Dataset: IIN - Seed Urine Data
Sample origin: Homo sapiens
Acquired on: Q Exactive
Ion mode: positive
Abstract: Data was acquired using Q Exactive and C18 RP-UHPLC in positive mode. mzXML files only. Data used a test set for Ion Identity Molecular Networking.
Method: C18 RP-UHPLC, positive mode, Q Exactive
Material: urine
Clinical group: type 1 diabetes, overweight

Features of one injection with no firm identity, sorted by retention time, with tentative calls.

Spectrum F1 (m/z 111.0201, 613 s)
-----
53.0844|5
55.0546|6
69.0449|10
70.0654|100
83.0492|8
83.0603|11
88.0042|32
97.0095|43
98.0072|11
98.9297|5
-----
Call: Unknown.

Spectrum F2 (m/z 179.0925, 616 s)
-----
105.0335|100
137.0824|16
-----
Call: Ion C8H11N4O+, likely [M+H]+ of C8H10N4O; structure open. Class: Benzene and substituted derivatives. Estimated probability 0.81.
Possible structures for C8H10N4O [M+H]+ (probability): N-(diaminomethylideneamino)benzamide, NC(N)=NNC(=O)c1ccccc1 8%; N-[(E)-C-aminocarbonohydrazonoyl]benzamide, NN=C(N)NC(=O)c1ccccc1 5%; none of these 87%
Peak formulas, by exact mass: 137.0824 = C6H9N4+ (C2H2O lost)

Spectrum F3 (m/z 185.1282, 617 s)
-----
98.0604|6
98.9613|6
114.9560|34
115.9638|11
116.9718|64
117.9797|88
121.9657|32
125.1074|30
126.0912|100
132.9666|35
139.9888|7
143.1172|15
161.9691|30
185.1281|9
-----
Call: [M+H]+ of C9H16N2O2; best candidate, uncertain: N-[3-(2-oxopyrrolidin-1-yl)propyl]acetamide, CC(=O)NCCCN1CCCC1=O. Some main peaks are unassigned, so the spectrum may be mixed.
